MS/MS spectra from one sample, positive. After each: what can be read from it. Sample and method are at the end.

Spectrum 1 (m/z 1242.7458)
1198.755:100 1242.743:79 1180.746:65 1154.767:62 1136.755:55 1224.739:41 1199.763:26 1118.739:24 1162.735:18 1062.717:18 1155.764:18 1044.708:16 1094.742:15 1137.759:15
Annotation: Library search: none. No formula scored well. Mass differences fit CO2 to 1198.755. RT 417 s.

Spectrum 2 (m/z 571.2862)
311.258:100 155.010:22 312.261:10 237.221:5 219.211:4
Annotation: A weak lead: LPI 16:1, C25H47O12P, [M+H]+. RT 419 s.

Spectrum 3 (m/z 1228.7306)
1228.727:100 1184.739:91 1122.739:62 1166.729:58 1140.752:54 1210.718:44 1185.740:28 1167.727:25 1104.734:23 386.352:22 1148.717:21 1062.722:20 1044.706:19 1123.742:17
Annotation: Tentatively Niphimycin E, CNC(=N)NCCCC=CCCCC(C)CC(C)C1OC(=O)C(C)C(O)C=CC(C)C(O)CC(O)C(C)C(O)CCC(C)C(OC(=O)CC(=O)O)CC2(O)OC(CC(OC(=O)CC(=O)O)CC(O)CC(O)C(C)C(O)C=CC=CC1C)CC(O)C2O or a related isomer (C62H105N3O21, [M+H]+). RT 420 s.
Candidates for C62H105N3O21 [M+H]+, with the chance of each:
19-O-malonylniphimycin, CNC(=N)NCCCC=CCCCC(C)CC(C)C1OC(=O)C(C)C(O)C=CC(C)C(O)CC(O)C(C)C(O)CCC(C)C(O)CC2(O)OC(CC(OC(=O)CC(=O)O)CC(O)CC(O)C(C)C(O)C=CC=CC1C)CC(OC(=O)CC(=O)O)C2O (16%)
Niphimycin D, CN=C(N)NCCCC=CCCCC(C)CC(C)C1OC(=O)C(C)C(O)C=CC(C)C(O)CC(O)C(C)C(O)CCC(C)C(O)CC2(O)OC(CC(O)CC(OC(=O)CC(=O)O)CC(O)C(C)C(O)C=CC=CC1C)CC(OC(=O)CC(=O)O)C2O (9%)
Niphimycin E, CNC(=N)NCCCC=CCCCC(C)CC(C)C1OC(=O)C(C)C(O)C=CC(C)C(O)CC(O)C(C)C(O)CCC(C)C(OC(=O)CC(=O)O)CC2(O)OC(CC(OC(=O)CC(=O)O)CC(O)CC(O)C(C)C(O)C=CC=CC1C)CC(O)C2O (4%)
CNC(=N)NCCCC=CCCCC(C)CC(C)C1OC(=O)C(C)C(O)C=CC(C)C(O)CC(O)C(C)C(O)CCC(C)C(O)CC2(O)OC(CC(OC(=O)CC(=O)O)CC(O)CC(O)C(C)C(O)C=CC=CC1C)CC(O)C2OC(=O)CC(=O)O (3%)
not listed (68%)

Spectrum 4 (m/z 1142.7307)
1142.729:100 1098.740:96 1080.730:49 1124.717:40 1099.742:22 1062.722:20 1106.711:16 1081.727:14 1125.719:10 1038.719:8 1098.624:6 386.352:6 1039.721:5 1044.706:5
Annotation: Tentatively Niphimycin, CNC(=N)NCCCC=CCCCC(C)CC(C)C1OC(=O)C(C)C(O)C=CC(C)C(O)CC(O)C(C)C(O)CCC(C)C(O)CC2(O)OC(CC(OC(=O)CC(=O)O)CC(O)CC(O)C(C)C(O)C=CC=CC1C)CC(O)C2O or a related isomer (C59H103N3O18, [M+H]+). RT 422 s.
Candidates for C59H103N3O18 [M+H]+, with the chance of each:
Niphimycin, CNC(=N)NCCCC=CCCCC(C)CC(C)C1OC(=O)C(C)C(O)C=CC(C)C(O)CC(O)C(C)C(O)CCC(C)C(O)CC2(O)OC(CC(OC(=O)CC(=O)O)CC(O)CC(O)C(C)C(O)C=CC=CC1C)CC(O)C2O (25%)
Scopafungin, CC(CCCC=CCCCN(C)C(=N)N)CC(C)C1OC(=O)C(C)C(O)C=CC(C)C(O)C(C)C(O)C(C)C(O)CCCC(O)CC2(O)OC(CC(OC(=O)CC(=O)O)CC(O)CC(O)C(C)C(O)C=CC=CC1C)CC(O)C2O (21%)
niphimycin C, CN=C(N)NCCCC=CCCCC(C)CC(C)C1OC(=O)C(C)C(O)C=CC(C)C(O)CC(O)C(C)C(O)CCC(C)C(O)CC2(O)OC(CC(O)CC(OC(=O)CC(=O)O)CC(O)C(C)C(O)C=CC=CC1C)CC(O)C2O (11%)
not listed (43%)

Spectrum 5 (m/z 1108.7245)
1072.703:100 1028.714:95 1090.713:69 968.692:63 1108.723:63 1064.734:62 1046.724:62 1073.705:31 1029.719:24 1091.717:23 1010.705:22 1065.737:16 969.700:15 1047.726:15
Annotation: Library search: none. No formula scored well. Mass differences fit H2O to 1090.713, 2 H2O to 1072.703, CO2 to 1064.734. RT 424 s.

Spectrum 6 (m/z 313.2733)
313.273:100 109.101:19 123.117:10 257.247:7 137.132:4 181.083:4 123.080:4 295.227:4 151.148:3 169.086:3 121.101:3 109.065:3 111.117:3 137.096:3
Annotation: Composition C19H37O3+; not identified further. RT 426 s.

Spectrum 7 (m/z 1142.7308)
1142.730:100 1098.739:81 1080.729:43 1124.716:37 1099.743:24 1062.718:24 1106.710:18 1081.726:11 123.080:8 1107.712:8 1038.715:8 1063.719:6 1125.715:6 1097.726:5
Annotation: Tentatively Niphimycin, CNC(=N)NCCCC=CCCCC(C)CC(C)C1OC(=O)C(C)C(O)C=CC(C)C(O)CC(O)C(C)C(O)CCC(C)C(O)CC2(O)OC(CC(OC(=O)CC(=O)O)CC(O)CC(O)C(C)C(O)C=CC=CC1C)CC(O)C2O or a related isomer (C59H103N3O18, [M+H]+). Class: Macrolides and analogues. RT 427 s.
Candidates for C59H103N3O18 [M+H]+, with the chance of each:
Niphimycin, CNC(=N)NCCCC=CCCCC(C)CC(C)C1OC(=O)C(C)C(O)C=CC(C)C(O)CC(O)C(C)C(O)CCC(C)C(O)CC2(O)OC(CC(OC(=O)CC(=O)O)CC(O)CC(O)C(C)C(O)C=CC=CC1C)CC(O)C2O (25%)
Scopafungin, CC(CCCC=CCCCN(C)C(=N)N)CC(C)C1OC(=O)C(C)C(O)C=CC(C)C(O)C(C)C(O)C(C)C(O)CCCC(O)CC2(O)OC(CC(OC(=O)CC(=O)O)CC(O)CC(O)C(C)C(O)C=CC=CC1C)CC(O)C2O (21%)
niphimycin C, CN=C(N)NCCCC=CCCCC(C)CC(C)C1OC(=O)C(C)C(O)C=CC(C)C(O)CC(O)C(C)C(O)CCC(C)C(O)CC2(O)OC(CC(O)CC(OC(=O)CC(=O)O)CC(O)C(C)C(O)C=CC=CC1C)CC(O)C2O (11%)
not listed (43%)

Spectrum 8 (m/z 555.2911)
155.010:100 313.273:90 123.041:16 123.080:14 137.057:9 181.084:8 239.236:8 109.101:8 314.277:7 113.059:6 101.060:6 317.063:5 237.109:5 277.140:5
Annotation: A weak lead: LPI 16:0, C25H49O12P, [M+H-H2O]+. This scan alone may not settle the call. RT 430 s.

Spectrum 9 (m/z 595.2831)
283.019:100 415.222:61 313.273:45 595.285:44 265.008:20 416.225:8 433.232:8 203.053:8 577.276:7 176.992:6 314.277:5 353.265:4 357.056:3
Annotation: Probably LPI 16:0, C25H49O12P, as [M+Na]+. RT 434 s.

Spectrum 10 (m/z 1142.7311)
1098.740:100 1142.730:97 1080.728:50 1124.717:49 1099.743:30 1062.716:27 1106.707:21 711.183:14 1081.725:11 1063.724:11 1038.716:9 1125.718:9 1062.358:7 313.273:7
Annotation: Tentatively Niphimycin, CNC(=N)NCCCC=CCCCC(C)CC(C)C1OC(=O)C(C)C(O)C=CC(C)C(O)CC(O)C(C)C(O)CCC(C)C(O)CC2(O)OC(CC(OC(=O)CC(=O)O)CC(O)CC(O)C(C)C(O)C=CC=CC1C)CC(O)C2O or a related isomer (C59H103N3O18, [M+H]+). Class: Macrolides and analogues. RT 437 s.
Candidates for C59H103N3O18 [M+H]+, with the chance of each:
Niphimycin, CNC(=N)NCCCC=CCCCC(C)CC(C)C1OC(=O)C(C)C(O)C=CC(C)C(O)CC(O)C(C)C(O)CCC(C)C(O)CC2(O)OC(CC(OC(=O)CC(=O)O)CC(O)CC(O)C(C)C(O)C=CC=CC1C)CC(O)C2O (25%)
Scopafungin, CC(CCCC=CCCCN(C)C(=N)N)CC(C)C1OC(=O)C(C)C(O)C=CC(C)C(O)C(C)C(O)C(C)C(O)CCCC(O)CC2(O)OC(CC(OC(=O)CC(=O)O)CC(O)CC(O)C(C)C(O)C=CC=CC1C)CC(O)C2O (21%)
niphimycin C, CN=C(N)NCCCC=CCCCC(C)CC(C)C1OC(=O)C(C)C(O)C=CC(C)C(O)CC(O)C(C)C(O)CCC(C)C(O)CC2(O)OC(CC(O)CC(OC(=O)CC(=O)O)CC(O)C(C)C(O)C=CC=CC1C)CC(O)C2O (11%)
not listed (43%)

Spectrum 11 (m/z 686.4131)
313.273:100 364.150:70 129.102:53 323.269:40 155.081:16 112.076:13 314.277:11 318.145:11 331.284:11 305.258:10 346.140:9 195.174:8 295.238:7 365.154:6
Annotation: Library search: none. No formula scored well. Small ions: 155.081 C7H11N2O2+, 129.102 C6H13N2O+, 112.076 C6H10NO+. RT 439 s.

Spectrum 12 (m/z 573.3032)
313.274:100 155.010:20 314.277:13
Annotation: Probably LPI 16:0, C25H49O12P, as [M+H]+. RT 442 s.

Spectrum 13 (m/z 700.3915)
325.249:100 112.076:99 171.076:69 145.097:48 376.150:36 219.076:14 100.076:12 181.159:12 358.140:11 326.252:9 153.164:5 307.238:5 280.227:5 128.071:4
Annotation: Tentatively CCCCCCCC(OC(=O)C(CCCCNC=O)NC(=O)c1nc(-c2ccccc2O)oc1C)C(C)(C)C(=O)NC1CCCCN(O)C1=O or a related isomer (C36H53N5O9, [M+H]+). RT 448 s.
Candidates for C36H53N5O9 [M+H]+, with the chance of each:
CCCCCCCC(OC(=O)C(CCCCNC=O)NC(=O)c1nc(-c2ccccc2O)oc1C)C(C)(C)C(=O)NC1CCCCN(O)C1=O (29%)
not listed (71%)

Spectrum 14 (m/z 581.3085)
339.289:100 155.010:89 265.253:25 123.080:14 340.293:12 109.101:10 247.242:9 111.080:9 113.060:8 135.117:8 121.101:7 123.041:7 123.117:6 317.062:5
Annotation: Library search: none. No formula scored well. Small ions: 135.117 C10H15+, 123.080 C8H11O+, 113.060 C6H9O2+, 111.080 C7H11O+, 109.101 C8H13+. RT 449 s.

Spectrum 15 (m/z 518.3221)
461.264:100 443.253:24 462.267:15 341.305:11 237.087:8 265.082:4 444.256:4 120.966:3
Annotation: C24H50NNaO7P+; most likely C24H50NO7P as [M+Na]+. No structure assigned. RT 458 s.
Candidates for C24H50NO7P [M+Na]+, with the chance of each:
CCCCCCCCCCCCCCCCCC(=O)OCC(O)COP(=O)(O)OCCNC (30%)
not listed (70%)

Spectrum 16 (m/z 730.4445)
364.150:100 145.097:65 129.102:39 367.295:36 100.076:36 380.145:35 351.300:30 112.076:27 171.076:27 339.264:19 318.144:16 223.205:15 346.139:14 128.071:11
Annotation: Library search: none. No formula scored well. Small ions: 171.076 C7H11N2O3+, 145.097 C6H13N2O2+, 129.102 C6H13N2O+, 112.076 C6H10NO+, 100.076 C5H10NO+. RT 459 s.

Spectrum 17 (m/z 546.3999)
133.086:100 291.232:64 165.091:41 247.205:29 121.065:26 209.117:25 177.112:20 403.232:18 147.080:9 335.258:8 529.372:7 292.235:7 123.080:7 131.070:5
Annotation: Tentatively CCCCCCCCCc1ccc(OCCOCCOCCOCCOCCOCCOCCO)cc1 or a related isomer (C29H52O8, [M+NH4]+). RT 461 s.
Candidates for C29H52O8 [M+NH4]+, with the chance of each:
CCCCCCCCCc1ccc(OCCOCCOCCOCCOCCOCCOCCO)cc1 (21%)
CCCCCCC(C)(C)c1ccc(OCCOCCOCCOCCOCCOCCOCCO)cc1 (17%)
not listed (62%)

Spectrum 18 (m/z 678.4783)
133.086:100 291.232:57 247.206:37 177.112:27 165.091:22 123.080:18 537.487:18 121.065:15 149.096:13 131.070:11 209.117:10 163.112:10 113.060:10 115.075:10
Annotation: Tentatively CCCCCCCCCc1ccc(OCCOCCOCCOCCOCCOCCOCCOCCOCCOCCO)cc1 or a related isomer (C35H64O11, [M+NH4]+). RT 464 s.
Candidates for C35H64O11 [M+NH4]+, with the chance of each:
CCCCCCCCCc1ccc(OCCOCCOCCOCCOCCOCCOCCOCCOCCOCCO)cc1 (20%)
CCCCCC(C)(CC)c1ccc(OCCOCCOCCOCCOCCOCCOCCOCCOCCOCCO)cc1 (3%)
not listed (77%)

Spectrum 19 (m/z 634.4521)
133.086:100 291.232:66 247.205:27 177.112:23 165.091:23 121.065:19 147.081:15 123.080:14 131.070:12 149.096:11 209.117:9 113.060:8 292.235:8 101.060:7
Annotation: Tentatively Nonoxynol-9, CCCCCCCCCc1ccc(OCCOCCOCCOCCOCCOCCOCCOCCOCCO)cc1 (C33H60O10, [M+NH4]+). Class: Phenol ethers. RT 465 s.
Candidates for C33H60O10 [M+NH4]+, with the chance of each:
Nonoxynol-9, CCCCCCCCCc1ccc(OCCOCCOCCOCCOCCOCCOCCOCCOCCO)cc1 (64%)
CCC(C)CC(C)(CC)c1ccc(OCCOCCOCCOCCOCCOCCOCCOCCOCCO)cc1 (6%)
CCC(C)CCC(CC)c1ccc(OCCOCCOCCOCCOCCOCCOCCOCCOCCO)cc1 (5%)
CCCCCCC(C)(C)c1ccc(OCCOCCOCCOCCOCCOCCOCCOCCOCCO)cc1 (4%)
not listed (21%)

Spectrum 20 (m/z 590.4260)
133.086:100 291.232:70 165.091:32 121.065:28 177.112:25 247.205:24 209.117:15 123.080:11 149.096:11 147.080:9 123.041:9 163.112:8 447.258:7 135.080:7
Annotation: Tentatively CCCCCCCCCc1ccc(OCCOCCOCCOCCOCCOCCOCCOCCO)cc1 or a related isomer (C31H56O9, [M+NH4]+). RT 466 s.
Candidates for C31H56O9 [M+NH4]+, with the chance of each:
CCCCCCCCCc1ccc(OCCOCCOCCOCCOCCOCCOCCOCCO)cc1 (32%)
CCCCCCC(C)(C)c1ccc(OCCOCCOCCOCCOCCOCCOCCOCCO)cc1 (6%)
CCC(C)CCC(CC)c1ccc(OCCOCCOCCOCCOCCOCCOCCOCCO)cc1 (4%)
CCCCC(CCCC)c1ccc(OCCOCCOCCOCCOCCOCCOCCOCCO)cc1 (4%)
CCCCCC(C)(CC)c1ccc(OCCOCCOCCOCCOCCOCCOCCOCCO)cc1 (3%)
not listed (51%)

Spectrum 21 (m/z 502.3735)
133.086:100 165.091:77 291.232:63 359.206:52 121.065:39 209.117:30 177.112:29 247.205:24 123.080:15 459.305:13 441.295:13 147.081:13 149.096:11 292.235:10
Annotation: Tentatively CCCCCCCCCc1ccc(OCCOCCOCCOCCOCCOCCO)cc1 or a related isomer (C27H48O7, [M+NH4]+). RT 467 s.
Candidates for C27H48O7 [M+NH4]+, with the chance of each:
CCCCCCCCCc1ccc(OCCOCCOCCOCCOCCOCCO)cc1 (37%)
CCCCCCC(C)(C)c1ccc(OCCOCCOCCOCCOCCOCCO)cc1 (29%)
CCC(C)CCC(CC)c1ccc(OCCOCCOCCOCCOCCOCCO)cc1 (4%)
not listed (30%)

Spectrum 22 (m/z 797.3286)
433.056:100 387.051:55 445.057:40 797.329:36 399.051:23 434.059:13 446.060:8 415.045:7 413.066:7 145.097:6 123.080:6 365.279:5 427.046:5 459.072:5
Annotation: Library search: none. No formula scored well. Small ions: 145.097 C6H13N2O2+, 123.080 C8H11O+. RT 473 s.

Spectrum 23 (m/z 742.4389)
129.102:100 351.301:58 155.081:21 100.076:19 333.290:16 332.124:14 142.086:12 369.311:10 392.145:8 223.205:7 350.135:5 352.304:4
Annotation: [M+H]+ of C39H59N5O9; probably Nocardimicin C, CCCCCCCCCCCC(OC(=O)C(CCCCN(O)C(C)=O)NC(=O)c1coc(-c2ccccc2O)n1)C(C)C(=O)NC1CCCCNC1=O or a near isomer. Class: Carboxylic acids and derivatives. RT 476 s.
Candidates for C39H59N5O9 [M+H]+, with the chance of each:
Nocardimicin C, CCCCCCCCCCCC(OC(=O)C(CCCCN(O)C(C)=O)NC(=O)c1coc(-c2ccccc2O)n1)C(C)C(=O)NC1CCCCNC1=O (70%)
not listed (30%)

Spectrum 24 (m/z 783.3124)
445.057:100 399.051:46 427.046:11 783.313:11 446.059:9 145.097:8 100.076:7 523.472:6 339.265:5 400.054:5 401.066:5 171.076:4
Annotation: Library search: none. No formula scored well. Small ions: 145.097 C6H13N2O2+, 100.076 C5H10NO+. RT 478 s.

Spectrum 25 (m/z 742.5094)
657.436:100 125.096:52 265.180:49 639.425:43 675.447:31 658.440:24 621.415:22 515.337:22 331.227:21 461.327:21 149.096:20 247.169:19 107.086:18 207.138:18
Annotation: Tentatively Nigericin, COC1CC(CC2CCC(C)C(C(C)C(=O)O)O2)OC2(OC(C)(C3CCC(C)(C4OC(C5OC(O)(CO)C(C)CC5C)CC4C)O3)CC2C)C1C (C40H68O11, [M+NH4]+). RT 483 s.
Candidates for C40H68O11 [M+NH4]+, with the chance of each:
Nigericin, COC1CC(CC2CCC(C)C(C(C)C(=O)O)O2)OC2(OC(C)(C3CCC(C)(C4OC(C5OC(O)(CO)C(C)CC5C)CC4C)O3)CC2C)C1C (53%)
Abierixin, COC1CC(CC(O)CCC(C)C=C(C)C(=O)O)OC2(OC(C)(C3CCC(C)(C4OC(C5OC(O)(CO)C(C)CC5C)CC4C)O3)CC2C)C1C (14%)
not listed (33%)

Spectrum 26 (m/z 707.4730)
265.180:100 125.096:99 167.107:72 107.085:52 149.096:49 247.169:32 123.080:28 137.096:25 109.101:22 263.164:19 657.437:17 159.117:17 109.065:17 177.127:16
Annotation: Composition C40H67O10+; not identified further. RT 485 s.
Candidates, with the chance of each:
Nigericin, COC1CC(CC2CCC(C)C(C(C)C(=O)O)O2)OC2(OC(C)(C3CCC(C)(C4OC(C5OC(O)(CO)C(C)CC5C)CC4C)O3)CC2C)C1C as [M+H-H2O]+ (20%)
COC1CC(CC2CCC(C)C(C(C)C(=O)O)O2)OC2(OC(C)(C3CCC(C)(C4OC(C5OC(C=O)C(C)CC5C)CC4C)O3)CC2C)C1C as [M+H]+ (8%)
Abierixin, COC1CC(CC(O)CCC(C)C=C(C)C(=O)O)OC2(OC(C)(C3CCC(C)(C4OC(C5OC(O)(CO)C(C)CC5C)CC4C)O3)CC2C)C1C as [M+H-H2O]+ (6%)
not listed (66%)

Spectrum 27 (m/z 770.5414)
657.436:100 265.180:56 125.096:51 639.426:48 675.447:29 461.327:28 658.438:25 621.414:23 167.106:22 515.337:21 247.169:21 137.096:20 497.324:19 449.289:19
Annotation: C42H76NO11+; most likely C42H72O11 as [M+NH4]+. No structure assigned. RT 488 s.

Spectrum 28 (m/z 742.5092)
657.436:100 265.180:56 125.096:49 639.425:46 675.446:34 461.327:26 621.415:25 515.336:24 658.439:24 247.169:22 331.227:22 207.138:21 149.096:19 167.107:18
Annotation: Tentatively Nigericin, COC1CC(CC2CCC(C)C(C(C)C(=O)O)O2)OC2(OC(C)(C3CCC(C)(C4OC(C5OC(O)(CO)C(C)CC5C)CC4C)O3)CC2C)C1C (C40H68O11, [M+NH4]+). RT 488 s.
Candidates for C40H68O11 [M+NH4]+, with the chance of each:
Nigericin, COC1CC(CC2CCC(C)C(C(C)C(=O)O)O2)OC2(OC(C)(C3CCC(C)(C4OC(C5OC(O)(CO)C(C)CC5C)CC4C)O3)CC2C)C1C (53%)
Abierixin, COC1CC(CC(O)CCC(C)C=C(C)C(=O)O)OC2(OC(C)(C3CCC(C)(C4OC(C5OC(O)(CO)C(C)CC5C)CC4C)O3)CC2C)C1C (14%)
not listed (33%)

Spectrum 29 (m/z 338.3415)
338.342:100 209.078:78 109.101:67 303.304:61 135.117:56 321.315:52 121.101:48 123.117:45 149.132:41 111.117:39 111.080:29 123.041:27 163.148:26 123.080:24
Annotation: A weak lead: FA 22:1 amide, C22H43NO, [M+H]+. RT 491 s.

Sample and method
Acquired on: Q Exactive
Run type: pooled QC
Method: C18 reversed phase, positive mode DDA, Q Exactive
Title: 100 actinobacteria strains in ISP-2 media
